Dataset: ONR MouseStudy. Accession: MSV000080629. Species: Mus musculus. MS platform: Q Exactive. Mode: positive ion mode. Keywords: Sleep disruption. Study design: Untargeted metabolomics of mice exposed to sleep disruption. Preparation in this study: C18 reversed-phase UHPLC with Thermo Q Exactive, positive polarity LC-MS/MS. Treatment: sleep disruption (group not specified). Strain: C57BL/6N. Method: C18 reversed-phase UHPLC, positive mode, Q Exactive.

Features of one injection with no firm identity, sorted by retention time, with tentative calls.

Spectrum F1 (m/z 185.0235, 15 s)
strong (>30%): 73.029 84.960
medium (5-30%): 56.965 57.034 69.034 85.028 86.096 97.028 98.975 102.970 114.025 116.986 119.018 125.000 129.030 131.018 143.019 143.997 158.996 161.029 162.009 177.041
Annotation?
Likely calcium adduct ion: CaC5H9N2O3+. This scan alone may not settle the call.

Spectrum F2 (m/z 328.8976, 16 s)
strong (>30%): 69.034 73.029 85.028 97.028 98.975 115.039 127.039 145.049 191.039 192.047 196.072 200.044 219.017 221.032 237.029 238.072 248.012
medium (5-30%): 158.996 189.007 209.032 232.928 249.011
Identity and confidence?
Reads as inorganic or metal-containing ion. This scan alone may not settle the call.

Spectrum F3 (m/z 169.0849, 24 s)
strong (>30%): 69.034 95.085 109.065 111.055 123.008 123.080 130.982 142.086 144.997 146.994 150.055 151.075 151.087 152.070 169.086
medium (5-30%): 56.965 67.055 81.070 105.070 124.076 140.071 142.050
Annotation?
Ion formula probably C9H13O3+.

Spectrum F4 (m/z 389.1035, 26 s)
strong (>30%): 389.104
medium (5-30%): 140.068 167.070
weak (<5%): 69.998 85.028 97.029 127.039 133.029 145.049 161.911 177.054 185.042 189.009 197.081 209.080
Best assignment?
Fragments with one fitting formula: 97.029 C5H5O2+, 85.028 C4H5O2+.

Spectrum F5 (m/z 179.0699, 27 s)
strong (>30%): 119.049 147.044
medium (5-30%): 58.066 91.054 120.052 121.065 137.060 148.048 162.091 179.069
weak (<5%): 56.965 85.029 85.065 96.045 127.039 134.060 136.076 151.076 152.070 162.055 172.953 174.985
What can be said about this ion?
[M+H]+ of C10H10O3; probably Methyl 4-hydroxycinnamate, COC(=O)C=Cc1ccc(O)cc1 or a near isomer. Class: Cinnamic acids and derivatives.
Annotated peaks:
  85.029 = C4H5O2+
  91.054 = C7H7+
  119.049 = C8H7O+
  121.065 = C8H9O+
  147.044 = C9H7O2+
  151.076 = C9H11O2+
  179.069 = C10H11O3+ (precursor)
Candidates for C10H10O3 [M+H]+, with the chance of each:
  Methyl 4-hydroxycinnamate, COC(=O)C=Cc1ccc(O)cc1: 0.31
  methyl (2E)-3-(3-hydroxyphenyl)acrylate, COC(=O)C=Cc1cccc(O)c1: 0.04
  something else: 0.65

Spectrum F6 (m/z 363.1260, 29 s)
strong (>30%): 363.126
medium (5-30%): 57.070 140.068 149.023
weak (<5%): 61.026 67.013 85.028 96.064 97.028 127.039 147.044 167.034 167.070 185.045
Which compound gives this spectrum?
[M+Na]+ of C13H24O10; a weak lead is Gaultherioside, CCOC1OC(COC2OCC(O)C(O)C2O)C(O)C(O)C1O or something close to it. Class: Organooxygen compounds. Another ion of the same compound would help confirm this.
Annotated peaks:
  57.070 = C4H9+
  85.028 = C4H5O2+
  97.028 = C5H5O2+
  127.039 = C6H7O3+
  147.044 = C9H7O2+
  149.023 = C8H5O3+
  167.034 = C8H7O4+
  167.070 = C9H11O3+
  185.045 = C8H9O5+
  363.126 = C13H24NaO10+ (precursor)

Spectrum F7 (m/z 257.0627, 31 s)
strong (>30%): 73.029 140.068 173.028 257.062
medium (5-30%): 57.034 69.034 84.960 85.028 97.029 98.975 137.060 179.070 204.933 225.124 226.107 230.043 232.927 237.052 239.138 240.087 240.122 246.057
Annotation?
Fragments with one fitting formula: 97.029 C5H5O2+, 85.028 C4H5O2+, 73.029 C3H5O2+, 69.034 C4H5O+, 57.034 C3H5O+.

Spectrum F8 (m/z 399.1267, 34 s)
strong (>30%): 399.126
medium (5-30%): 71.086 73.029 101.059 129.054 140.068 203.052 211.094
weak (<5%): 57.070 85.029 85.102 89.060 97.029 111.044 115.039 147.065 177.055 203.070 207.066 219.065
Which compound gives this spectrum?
C16H24NaO10+; most likely C16H24O10 as [M+Na]+. No structure assigned. Another ion of the same compound would help confirm this.
Annotated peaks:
  57.070 = C4H9+
  71.086 = C5H11+
  73.029 = C3H5O2+
  85.029 = C4H5O2+
  85.102 = C6H13+
  89.060 = C4H9O2+
  97.029 = C5H5O2+
  101.059 = C5H9O2+
  111.044 = C6H7O2+
  115.039 = C5H7O3+
  129.054 = C6H9O3+
  147.065 = C6H11O4+
  177.055 = C10H9O3+
  203.052 = C6H12NaO6+
  203.070 = C12H11O3+
  207.066 = C11H11O4+
  211.094 = C9H16NaO4+
  219.065 = C12H11O4+
  399.126 = C16H24NaO10+ (precursor)

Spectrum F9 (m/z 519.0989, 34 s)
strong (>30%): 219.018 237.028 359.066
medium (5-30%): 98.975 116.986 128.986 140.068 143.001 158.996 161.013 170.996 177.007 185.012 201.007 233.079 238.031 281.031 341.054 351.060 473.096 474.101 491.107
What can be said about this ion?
Precursor loses CO to 491.107, CH2O2 to 473.096. Formula candidates: C22H23N4O7S2+, score 0.13.

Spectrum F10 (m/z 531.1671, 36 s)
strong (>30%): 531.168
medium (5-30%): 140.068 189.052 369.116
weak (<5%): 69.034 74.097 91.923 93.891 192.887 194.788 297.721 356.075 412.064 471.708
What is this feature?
Ion formula probably C21H32NaO14+.
Annotated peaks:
  69.034 = C4H5O+
  189.052 = C9H10NaO3+
  369.116 = C15H22NaO9+
  531.168 = C21H32NaO14+ (precursor)

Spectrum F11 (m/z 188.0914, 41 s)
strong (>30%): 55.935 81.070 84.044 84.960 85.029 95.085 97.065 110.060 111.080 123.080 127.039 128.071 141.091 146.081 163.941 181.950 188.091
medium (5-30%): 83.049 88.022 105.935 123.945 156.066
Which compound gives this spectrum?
The ion is C8H14NO4+. This scan alone may not settle the call.
Annotated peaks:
  81.070 = C6H9+
  83.049 = C5H7O+
  85.029 = C4H5O2+
  95.085 = C7H11+
  97.065 = C6H9O+
  111.080 = C7H11O+
  127.039 = C6H7O3+
  156.066 = C7H10NO3+
  188.091 = C8H14NO4+ (precursor)

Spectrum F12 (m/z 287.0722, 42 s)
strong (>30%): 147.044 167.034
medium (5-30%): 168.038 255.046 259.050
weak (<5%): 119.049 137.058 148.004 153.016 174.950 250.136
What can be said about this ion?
C10H16NaO8+; most likely C10H16O8 as [M+Na]+. No structure assigned. This scan alone may not settle the call.
Annotated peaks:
  119.049 = C8H7O+
  147.044 = C9H7O2+
  167.034 = C8H7O4+
  255.046 = C9H12NaO7+

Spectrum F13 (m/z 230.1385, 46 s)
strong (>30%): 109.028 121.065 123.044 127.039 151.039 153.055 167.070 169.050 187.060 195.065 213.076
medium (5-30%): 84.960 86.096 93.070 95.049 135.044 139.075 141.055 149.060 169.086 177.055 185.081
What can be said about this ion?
Ion formula probably C11H20NO4+.
Annotated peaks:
  93.070 = C7H9+
  95.049 = C6H7O+
  109.028 = C6H5O2+
  121.065 = C8H9O+
  123.044 = C7H7O2+
  127.039 = C6H7O3+
  135.044 = C8H7O2+
  139.075 = C8H11O2+
  141.055 = C7H9O3+
  149.060 = C9H9O2+
  153.055 = C8H9O3+
  167.070 = C9H11O3+
  169.086 = C9H13O3+
  185.081 = C9H13O4+

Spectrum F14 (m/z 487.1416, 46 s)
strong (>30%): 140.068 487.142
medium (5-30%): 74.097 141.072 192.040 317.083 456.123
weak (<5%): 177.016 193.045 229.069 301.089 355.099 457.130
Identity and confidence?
Ion formula probably C19H28NaO13+.

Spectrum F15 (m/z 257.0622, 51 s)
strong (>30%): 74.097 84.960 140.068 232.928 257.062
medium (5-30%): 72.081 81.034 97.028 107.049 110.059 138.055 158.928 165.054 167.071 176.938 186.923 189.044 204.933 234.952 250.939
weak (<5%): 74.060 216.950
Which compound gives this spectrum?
Fragments with one fitting formula: 81.034 C5H5O+.

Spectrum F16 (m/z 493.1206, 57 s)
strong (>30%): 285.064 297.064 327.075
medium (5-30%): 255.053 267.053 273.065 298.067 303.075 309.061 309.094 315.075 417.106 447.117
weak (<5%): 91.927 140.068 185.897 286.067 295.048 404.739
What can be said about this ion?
Precursor loses CH2O2 to 447.117. Formula candidates: C23H22N2NaO9+, score 0.26.

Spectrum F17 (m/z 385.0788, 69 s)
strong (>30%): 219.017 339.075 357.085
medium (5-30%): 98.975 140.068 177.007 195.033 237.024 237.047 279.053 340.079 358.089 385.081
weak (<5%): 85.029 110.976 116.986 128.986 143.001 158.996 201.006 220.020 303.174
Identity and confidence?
Precursor loses CO to 357.085, CH2O2 to 339.075.

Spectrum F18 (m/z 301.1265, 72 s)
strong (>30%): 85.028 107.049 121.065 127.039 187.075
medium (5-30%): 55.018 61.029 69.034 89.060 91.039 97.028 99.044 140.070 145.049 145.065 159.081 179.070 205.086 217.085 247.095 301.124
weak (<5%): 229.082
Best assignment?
Ion formula probably C14H21O7+. This scan alone may not settle the call.
Annotated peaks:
  55.018 = C3H3O+
  61.029 = C2H5O2+
  69.034 = C4H5O+
  85.028 = C4H5O2+
  89.060 = C4H9O2+
  91.039 = C3H7O3+
  97.028 = C5H5O2+
  99.044 = C5H7O2+
  107.049 = C7H7O+
  121.065 = C8H9O+
  127.039 = C6H7O3+
  145.049 = C6H9O4+
  145.065 = C10H9O+
  159.081 = C11H11O+
  179.070 = C10H11O3+
  187.075 = C12H11O2+
  205.086 = C12H13O3+
  217.085 = C13H13O3+
  247.095 = C14H15O4+

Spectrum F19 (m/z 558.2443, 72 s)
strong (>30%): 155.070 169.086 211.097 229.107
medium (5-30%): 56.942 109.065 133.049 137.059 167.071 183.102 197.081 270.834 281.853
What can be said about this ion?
Fragments with one fitting formula: 155.070 C8H11O3+, 109.065 C7H9O+. Formula candidates: C26H41NO10P+, score 0.23; C31H37NNaO7+, score 0.09.

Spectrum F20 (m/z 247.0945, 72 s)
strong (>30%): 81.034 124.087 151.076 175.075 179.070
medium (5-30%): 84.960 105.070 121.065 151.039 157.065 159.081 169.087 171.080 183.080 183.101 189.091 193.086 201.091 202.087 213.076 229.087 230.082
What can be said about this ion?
Ion formula probably C14H15O4+. Another ion of the same compound would help confirm this.
Annotated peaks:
  81.034 = C5H5O+
  105.070 = C8H9+
  121.065 = C8H9O+
  151.039 = C8H7O3+
  151.076 = C9H11O2+
  157.065 = C11H9O+
  159.081 = C11H11O+
  171.080 = C12H11O+
  175.075 = C11H11O2+
  179.070 = C10H11O3+
  183.080 = C13H11O+
  189.091 = C12H13O2+
  193.086 = C11H13O3+
  201.091 = C13H13O2+
  229.087 = C14H13O3+

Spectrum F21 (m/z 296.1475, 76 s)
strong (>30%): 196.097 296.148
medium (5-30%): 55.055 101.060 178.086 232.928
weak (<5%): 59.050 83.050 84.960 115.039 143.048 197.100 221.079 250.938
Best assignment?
Ion formula probably C15H22NO5+.
Annotated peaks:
  55.055 = C4H7+
  59.050 = C3H7O+
  83.050 = C5H7O+
  101.060 = C5H9O2+
  115.039 = C5H7O3+
  178.086 = C10H12NO2+
  196.097 = C10H14NO3+
  296.148 = C15H22NO5+ (precursor)

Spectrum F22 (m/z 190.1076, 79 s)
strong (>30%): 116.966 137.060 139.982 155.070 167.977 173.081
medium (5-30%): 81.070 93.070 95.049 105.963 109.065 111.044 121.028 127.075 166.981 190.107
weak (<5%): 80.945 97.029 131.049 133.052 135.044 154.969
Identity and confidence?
C8H16NO4+; most likely C8H12O4 as [M+NH4]+. No structure assigned.
Annotated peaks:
  81.070 = C6H9+
  93.070 = C7H9+
  95.049 = C6H7O+
  97.029 = C5H5O2+
  109.065 = C7H9O+
  111.044 = C6H7O2+
  127.075 = C7H11O2+
  155.070 = C8H11O3+
  173.081 = C8H13O4+
  190.107 = C8H16NO4+ (precursor)
